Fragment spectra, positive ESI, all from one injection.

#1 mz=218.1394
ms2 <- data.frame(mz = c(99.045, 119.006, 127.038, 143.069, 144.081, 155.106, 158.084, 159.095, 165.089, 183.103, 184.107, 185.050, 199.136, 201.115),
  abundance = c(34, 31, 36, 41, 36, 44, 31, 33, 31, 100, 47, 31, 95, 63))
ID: Composition C10H20NO4+; not identified further. tR 2.2 min.

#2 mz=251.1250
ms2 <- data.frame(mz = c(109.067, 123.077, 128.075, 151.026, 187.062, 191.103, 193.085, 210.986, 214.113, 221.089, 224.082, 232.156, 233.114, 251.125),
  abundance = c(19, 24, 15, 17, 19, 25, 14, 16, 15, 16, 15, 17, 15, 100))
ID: Tentative composition C12H20NaO4+. A better scan would help confirm this. Much of the strong signal is not assigned to this ion. tR 2.2 min.

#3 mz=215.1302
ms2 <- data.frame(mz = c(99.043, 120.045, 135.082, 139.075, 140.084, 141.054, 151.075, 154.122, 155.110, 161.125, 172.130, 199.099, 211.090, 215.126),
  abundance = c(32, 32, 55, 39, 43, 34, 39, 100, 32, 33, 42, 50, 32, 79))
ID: Mass differences fit C2H4O2 to 155.110. tR 2.2 min.

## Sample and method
Listed for the study as a whole: Homo sapiens, environmental samples
Mass spectrometer: maXis
Preparation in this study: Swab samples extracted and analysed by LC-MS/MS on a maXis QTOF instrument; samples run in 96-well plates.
Sample metadata: material: house floor surface
Title: Amazon skin and environmental samples
Repository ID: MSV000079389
